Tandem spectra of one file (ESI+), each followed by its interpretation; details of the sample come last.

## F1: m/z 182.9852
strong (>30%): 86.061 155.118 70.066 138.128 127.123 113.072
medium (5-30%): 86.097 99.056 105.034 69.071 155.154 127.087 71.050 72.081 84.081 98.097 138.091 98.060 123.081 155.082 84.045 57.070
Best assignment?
Reads as inorganic or metal-containing ion. A better scan would help confirm this. Retention 8.9 min.

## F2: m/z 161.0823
strong (>30%): 133.065 161.082 [C8H9N4+ (precursor)] 120.056 [C6H6N3+] 93.045 [C5H5N2+]
medium (5-30%): 68.050 [C4H6N+] 96.045 121.064 [C6H7N3+•] 105.070 95.061 [C5H7N2+] 79.030 [C4H3N2+] 134.071 [C7H8N3+] 119.086 54.035 [C3H4N+] 133.101 119.061 [C7H7N2+] 69.045 [C3H5N2+] 92.050 [C6H6N+] 88.022 91.055 67.030 [C3H3N2+]
weak (<5%): 107.060 [C6H7N2+] 136.050 143.086 80.050 67.915
Annotation?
Composition C8H9N4+; not identified further. Retention 8.9 min.

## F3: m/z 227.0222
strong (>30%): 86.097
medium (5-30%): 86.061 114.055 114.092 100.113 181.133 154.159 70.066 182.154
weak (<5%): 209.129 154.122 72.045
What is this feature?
Reads as inorganic or metal-containing ion. A better scan would help confirm this. Retention 8.9 min.

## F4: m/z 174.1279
strong (>30%): 174.128 [C12H16N+ (precursor)]
medium (5-30%): 132.081 [C9H10N+] 88.022 118.065 [C8H8N+] 159.105 [C11H13N+•] 167.056 145.088 [C10H11N+•] 146.060
weak (<5%): 93.058 [C6H7N+•] 71.061 125.119
What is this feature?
Tentatively 2,2,4-Trimethyl-1,2-dihydroquinoline, CC1=CC(C)(C)Nc2ccccc21 or a related isomer (C12H15N, [M+H]+). Retention 9.0 min.
Structure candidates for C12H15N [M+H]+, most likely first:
  0.41 2,2,4-Trimethyl-1,2-dihydroquinoline, CC1=CC(C)(C)Nc2ccccc21
  0.59 not listed

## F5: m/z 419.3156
strong (>30%): 71.086 [C5H11+] 149.023 [C8H5O3+] 57.071 [C4H9+] 85.102 [C6H13+]
medium (5-30%): 364.660 357.407
weak (<5%): 331.242 [C25H31+] 105.887
Identity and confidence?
Likely formula C26H42O4 ([M+H]+, ion C26H43O4+). Class: Benzene and substituted derivatives. Retention 8.9 min.
Structure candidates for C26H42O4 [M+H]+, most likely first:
  0.30 Diisononyl phthalate, CC(C)CCCCCCOC(=O)c1ccccc1C(=O)OCCCCCCC(C)C
  0.05 Bis(3,5,5-trimethylhexyl) phthalate, CC(CCOC(=O)c1ccccc1C(=O)OCCC(C)CC(C)(C)C)CC(C)(C)C
  0.03 bis(2,4-dimethylheptyl) benzene-1,2-dicarboxylate, CCCC(C)CC(C)COC(=O)c1ccccc1C(=O)OCC(C)CC(C)CCC
  0.62 not listed

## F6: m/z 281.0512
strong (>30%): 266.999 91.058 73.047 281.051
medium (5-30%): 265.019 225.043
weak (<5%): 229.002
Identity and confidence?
Reads as siloxane background ion. Retention 8.9 min.

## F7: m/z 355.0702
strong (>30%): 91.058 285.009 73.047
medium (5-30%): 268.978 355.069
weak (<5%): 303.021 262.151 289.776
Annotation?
Reads as siloxane background ion. Retention 9.0 min.

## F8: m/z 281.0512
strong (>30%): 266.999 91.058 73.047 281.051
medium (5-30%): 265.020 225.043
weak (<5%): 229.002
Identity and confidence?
Reads as siloxane background ion. Retention 9.0 min.

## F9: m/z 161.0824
strong (>30%): 133.065 120.056 [C6H6N3+] 161.082 [C8H9N4+ (precursor)] 93.045 [C5H5N2+] 68.050 [C4H6N+]
medium (5-30%): 96.045 95.061 [C5H7N2+] 121.064 [C6H7N3+•] 134.071 [C7H8N3+] 79.030 [C4H3N2+] 119.060 [C7H7N2+] 54.035 [C3H4N+] 92.050 [C6H6N+] 69.045 [C3H5N2+] 119.086 111.056 67.030 [C3H3N2+] 108.056 [C5H6N3+] 105.070 88.022 133.101 94.053 66.035 [C4H4N+]
weak (<5%): 107.061 [C6H7N2+] 78.035 [C5H4N+] 110.060 137.059 105.045
What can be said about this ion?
Composition C8H9N4+; not identified further. Retention 9.0 min.

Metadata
Species: Bacillus subtilis
Treatment: sulfamethoxazole
Title: ChemProp2-Xenobiotic Metabolism
